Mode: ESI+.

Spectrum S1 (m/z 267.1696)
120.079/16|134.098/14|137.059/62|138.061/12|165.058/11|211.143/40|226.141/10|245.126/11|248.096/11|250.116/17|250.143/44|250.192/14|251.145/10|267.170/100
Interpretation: Likely formula C14H22N2O3 ([M+H]+, ion C14H23N2O3+). Retention time: 95 s.

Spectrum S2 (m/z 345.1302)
84.081/5 [C5H10N+]|86.097/7 [C5H12N+]|110.071/3|116.071/8 [C5H10NO2+]|134.061/3 [C8H8NO+]|257.103/3 [C12H17O6+ loss of C2H4N2O2]|259.117/4 [C12H19O6+ loss of C2H2N2O2]|284.117/8|302.123/10 [C13H20NO7+ loss of HNCO]|327.119/13 [C14H19N2O7+ loss of H2O]|343.117/6|343.157/7|343.197/8|345.130/100 [C14H21N2O8+ (precursor)]
Interpretation: Tentative composition C14H21N2O8+. This spectrum alone may not be enough to confirm it. Estimated probability 0.51. Retention time: 95 s.
Ranked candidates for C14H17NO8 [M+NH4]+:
  HBOA + O-Hex, O=C1Nc2ccccc2OC1OC1OC(CO)C(O)C(O)C1O: 10%
  O=C1Oc2ccccc2NC1OC1OC(CO)C(O)C(O)C1O: 3%
  O=C1C(OC2OC(CO)C(O)C(O)C2O)c2ccccc2N1O (in silico): 3%
  not listed: 84%

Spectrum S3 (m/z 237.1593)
116.073/4|120.079/3|121.065/6 [C8H9O+]|132.079/6|149.060/14 [C9H9O2+ loss of C4H12N2]|150.067/3|166.087/3 [C9H12NO2+ loss of C4H9N]|175.115/3|192.065/6|192.102/5 [C11H14NO2+ loss of C2H7N]|213.148/3|220.132/42 [C13H18NO2+ loss of NH3]|221.134/10|237.160/100 [C13H21N2O2+ (precursor)]
Interpretation: [M+H]+ of C13H20N2O2; best candidate, uncertain: N-(4-aminobutyl)-3-(2-hydroxyphenyl)propanamide, NCCCCNC(=O)CCc1ccccc1O. A better scan would help confirm this. Estimated probability 0.57. Retention time: 96 s.
Ranked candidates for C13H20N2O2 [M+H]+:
  N-(4-aminobutyl)-3-(2-hydroxyphenyl)propanamide, NCCCCNC(=O)CCc1ccccc1O: 57%
  N-(4-aminobutyl)-3-(4-hydroxyphenyl)propanimidic acid, NCCCCNC(=O)CCc1ccc(O)cc1: 4%
  not listed: 39%

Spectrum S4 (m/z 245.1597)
86.097/8 [C5H12N+]|114.067/100 [C4H8N3O+]|132.104/11|133.032/34|147.114/9 [C6H15N2O2+ loss of C4H6N2O]|151.075/19|182.066/7|182.100/7|183.070/8|202.130/7|203.139/12 [C9H19N2O3+ loss of CH2N2]|228.068/17|229.096/11|245.161/98 [C10H21N4O3+ (precursor)]
Interpretation: Tentative composition C10H21N4O3+. A better scan would help confirm this. Estimated probability 0.75. Retention time: 98 s.

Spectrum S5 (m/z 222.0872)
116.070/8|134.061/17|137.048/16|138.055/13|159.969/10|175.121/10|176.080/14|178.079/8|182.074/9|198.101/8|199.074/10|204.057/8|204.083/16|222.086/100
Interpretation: Tentative composition C10H12N3O3+. This spectrum alone may not be enough to confirm it. Retention time: 98 s.

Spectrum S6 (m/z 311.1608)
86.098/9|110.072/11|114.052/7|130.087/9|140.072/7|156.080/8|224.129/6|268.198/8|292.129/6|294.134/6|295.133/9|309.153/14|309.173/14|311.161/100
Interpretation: Tentative composition C15H23N2O5+. This spectrum alone may not be enough to confirm it. Retention time: 99 s.

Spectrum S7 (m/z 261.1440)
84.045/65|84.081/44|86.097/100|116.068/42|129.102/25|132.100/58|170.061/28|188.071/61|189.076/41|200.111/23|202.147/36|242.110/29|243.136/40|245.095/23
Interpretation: Tentative composition C11H21N2O5+. Retention time: 99 s.

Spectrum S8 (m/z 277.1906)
86.097/9 [C5H12N+]|107.051/4|114.066/11|116.069/5|130.087/6 [C6H12NO2+]|132.081/12 [C9H10N+]|146.060/11 [C9H8NO+]|188.071/8|206.118/65 [C12H16NO2+ loss of C4H9N]|207.120/10|231.114/6|258.100/4|259.109/4|277.191/100 [C16H25N2O2+ (precursor)]
Interpretation: Tentative composition C16H25N2O2+. Estimated probability 0.58. Retention time: 100 s.

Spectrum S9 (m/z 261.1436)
84.081/56 [C5H10N+]|86.098/100 [C5H12N+]|131.071/26 [C6H11O3+]|132.105/48|170.059/84|188.070/73|197.125/23|202.085/27|216.160/25|217.102/26|227.130/27|232.072/31|243.134/46 [C11H19N2O4+ loss of H2O]|246.077/29
Interpretation: Tentative composition C11H21N2O5+. Class: Carboxylic acids and derivatives. Estimated probability 0.58. Retention time: 100 s.
Ranked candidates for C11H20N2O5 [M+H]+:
  2-[[(4S)-4-amino-4-carboxybutanoyl]amino]hexanoic acid, CCCCC(NC(=O)CCC(N)C(=O)O)C(=O)O: 5%
  gamma-Glu-Ile, CCC(C)C(NC(=O)CCC(N)C(=O)O)C(=O)O: 5%
  not listed: 90%

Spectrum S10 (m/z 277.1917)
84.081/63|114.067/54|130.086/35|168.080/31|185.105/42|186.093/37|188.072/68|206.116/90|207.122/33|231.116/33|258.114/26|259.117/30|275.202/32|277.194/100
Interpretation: By mass alone: 84.081 C5H10N+. No confident formula. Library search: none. Retention time: 101 s.

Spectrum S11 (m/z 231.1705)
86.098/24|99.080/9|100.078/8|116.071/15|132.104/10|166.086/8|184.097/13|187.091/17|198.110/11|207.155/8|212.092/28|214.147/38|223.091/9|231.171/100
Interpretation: Tentative composition C11H23N2O3+. Retention time: 102 s.

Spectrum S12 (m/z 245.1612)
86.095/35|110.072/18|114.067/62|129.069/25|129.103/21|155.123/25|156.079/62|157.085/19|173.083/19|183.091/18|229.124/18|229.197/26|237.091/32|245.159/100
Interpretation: Ion formula C10H21N4O3+; adduct and structure open. A better scan would help confirm this. Retention time: 102 s.

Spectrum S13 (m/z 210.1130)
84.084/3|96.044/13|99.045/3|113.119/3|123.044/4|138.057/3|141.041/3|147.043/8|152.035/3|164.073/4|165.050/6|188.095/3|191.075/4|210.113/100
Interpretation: Likely formula C11H15NO3 ([M+H]+, ion C11H16NO3+). Retention time: 102 s.

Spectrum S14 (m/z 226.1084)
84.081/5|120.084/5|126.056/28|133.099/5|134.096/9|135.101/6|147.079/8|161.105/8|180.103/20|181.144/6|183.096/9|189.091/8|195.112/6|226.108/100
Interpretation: Tentative composition C11H16NO4+. A better scan would help confirm this. Retention time: 103 s.

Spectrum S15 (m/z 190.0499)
87.048/4|91.055/6 [C7H7+ loss of C3HNO3]|105.057/3|124.149/3|131.086/3|134.061/3|144.043/5 [C9H6NO+ loss of CH2O2]|148.031/3|151.066/3|162.055/100 [C9H8NO2+ loss of CO]|163.060/13|164.066/3|169.116/3|190.050/43 [C10H8NO3+ (precursor)]
Interpretation: Likely formula C10H7NO3 ([M+H]+, ion C10H8NO3+). A better scan would help confirm this. Estimated probability 0.86. Retention time: 104 s.

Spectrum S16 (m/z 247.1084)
128.059/8|132.082/8 [C9H10N+]|146.060/8 [C9H8NO+]|156.081/100 [C11H10N+ loss of C2H5NO3]|157.083/10|174.095/20|186.133/8|187.100/8|188.072/21 [C11H10NO2+ loss of C2H5NO]|202.132/10|229.095/10|230.085/12|236.046/20|247.107/58 [C13H15N2O3+ (precursor)]
Interpretation: Tentative composition C13H15N2O3+. Estimated probability 0.84. Retention time: 104 s.

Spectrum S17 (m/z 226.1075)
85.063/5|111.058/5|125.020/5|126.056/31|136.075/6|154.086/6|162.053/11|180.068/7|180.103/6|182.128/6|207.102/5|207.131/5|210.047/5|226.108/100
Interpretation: Likely formula C11H15NO4 ([M+H]+, ion C11H16NO4+). Retention time: 104 s.

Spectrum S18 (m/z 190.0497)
86.098/3|91.060/3|116.038/3|134.057/4|144.044/8 [C9H6NO+ loss of CH2O2]|148.037/7|155.107/2|162.055/100 [C9H8NO2+ loss of CO]|163.057/11|165.833/2|169.105/2|190.051/18 [C10H8NO3+ (precursor)]
Interpretation: Likely formula C10H7NO3 ([M+H]+, ion C10H8NO3+). A better scan would help confirm this. Estimated probability 0.80. Retention time: 105 s.
Ranked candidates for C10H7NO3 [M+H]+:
  Kynurenic acid, O=C(O)c1cc(=O)c2ccccc2[nH]1: 12%
  not listed: 88%

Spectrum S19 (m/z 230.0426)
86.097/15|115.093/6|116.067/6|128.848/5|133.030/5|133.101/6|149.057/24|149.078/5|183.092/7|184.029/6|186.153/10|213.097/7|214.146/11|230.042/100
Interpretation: Ion formula C10H9NNaO4+; adduct and structure open. Another ion of the same compound would help confirm this. Retention time: 105 s.

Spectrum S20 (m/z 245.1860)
85.029/13 [C4H5O2+]|86.076/6|86.097/100 [C5H12N+]|87.103/7|114.092/7 [C6H12NO+]|132.106/13|149.062/8|162.053/20|178.138/8|192.135/7|198.119/12|215.138/7 [C10H19N2O3+ loss of C2H6]|236.039/15|245.186/89 [C12H25N2O3+ (precursor)]
Interpretation: [M+H]+ of C12H24N2O3; a weak lead is Leucylleucine, CC(C)CC(N)C(=O)NC(CC(C)C)C(=O)O or something close to it. Class: Carboxylic acids and derivatives. Estimated probability 0.55. Retention time: 107 s.
Ranked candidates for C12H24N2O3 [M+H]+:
  Leucylleucine, CC(C)CC(N)C(=O)NC(CC(C)C)C(=O)O: 16%
  H-Leu-Ile-OH, CCC(C)C(NC(=O)C(N)CC(C)C)C(=O)O: 5%
  not listed: 79%

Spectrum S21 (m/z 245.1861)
84.080/11 [C5H10N+]|86.097/85 [C5H12N+]|132.100/6|149.057/10|162.053/5|183.119/10|192.138/5 [C12H18NO+ loss of 2 H2O + NH3]|202.133/7|209.113/5|224.141/6|229.016/6|229.174/6|236.042/17|245.187/100 [C12H25N2O3+ (precursor)]
Interpretation: Likely formula C12H24N2O3 ([M+H]+, ion C12H25N2O3+). Class: Carboxylic acids and derivatives. Estimated probability 0.89. Retention time: 108 s.

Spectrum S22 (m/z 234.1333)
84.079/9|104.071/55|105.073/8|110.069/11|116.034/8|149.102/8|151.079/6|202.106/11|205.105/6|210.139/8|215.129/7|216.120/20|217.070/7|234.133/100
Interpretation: [M+H]+ of C10H19NO5; a weak lead is Hopantenic acid, CC(C)(CO)C(O)C(=O)NCCCC(=O)O or something close to it. Retention time: 109 s.

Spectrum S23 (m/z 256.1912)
112.115/2|116.069/2|124.043/2|131.046/2|140.070/2 [C7H10NO2+]|156.079/2|211.045/2|220.170/10 [C14H22NO+ loss of 2 H2O]|232.092/3|237.074/2|238.181/17 [C14H24NO2+ loss of H2O]|239.180/2|241.088/2|256.191/100 [C14H26NO3+ (precursor)]
Interpretation: Likely formula C14H25NO3 ([M+H]+, ion C14H26NO3+). Estimated probability 0.78. Retention time: 111 s.

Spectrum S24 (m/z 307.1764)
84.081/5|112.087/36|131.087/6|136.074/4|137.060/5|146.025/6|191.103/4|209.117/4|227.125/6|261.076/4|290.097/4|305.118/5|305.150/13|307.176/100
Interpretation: By mass alone: 84.081 C5H10N+. No confident formula. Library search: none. Retention time: 112 s.

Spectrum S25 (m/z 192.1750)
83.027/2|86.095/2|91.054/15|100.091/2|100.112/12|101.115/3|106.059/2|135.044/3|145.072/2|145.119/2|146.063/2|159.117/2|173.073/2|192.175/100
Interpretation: Ion formula C13H22N+; adduct and structure open. Retention time: 112 s.

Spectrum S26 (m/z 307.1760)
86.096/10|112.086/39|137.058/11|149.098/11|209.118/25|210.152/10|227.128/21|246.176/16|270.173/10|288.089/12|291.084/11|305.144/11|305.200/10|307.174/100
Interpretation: By mass alone: 86.096 C5H12N+. No confident formula. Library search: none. Retention time: 113 s.

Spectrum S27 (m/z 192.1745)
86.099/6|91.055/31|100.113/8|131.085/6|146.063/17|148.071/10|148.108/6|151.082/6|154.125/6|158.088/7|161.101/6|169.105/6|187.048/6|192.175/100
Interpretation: Tentative composition C13H22N+. Retention time: 113 s.

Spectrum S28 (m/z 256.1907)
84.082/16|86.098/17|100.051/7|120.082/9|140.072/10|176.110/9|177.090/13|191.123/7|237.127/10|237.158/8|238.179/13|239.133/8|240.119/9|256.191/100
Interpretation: Ion formula C14H26NO3+; adduct and structure open. Retention time: 114 s.

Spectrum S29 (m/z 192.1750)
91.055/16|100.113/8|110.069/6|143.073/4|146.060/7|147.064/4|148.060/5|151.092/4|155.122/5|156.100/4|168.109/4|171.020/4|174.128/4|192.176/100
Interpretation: Tentative composition C13H22N+. Retention time: 114 s.

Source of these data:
Sample origin: Mus musculus
MS platform: maXis
Study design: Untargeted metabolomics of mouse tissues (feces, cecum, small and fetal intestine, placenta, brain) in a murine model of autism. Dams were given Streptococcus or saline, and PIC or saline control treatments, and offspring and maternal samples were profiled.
Sample metadata: material: cecum; treatment: Streptococcus with PIC
Study: CalTech murine model autism study
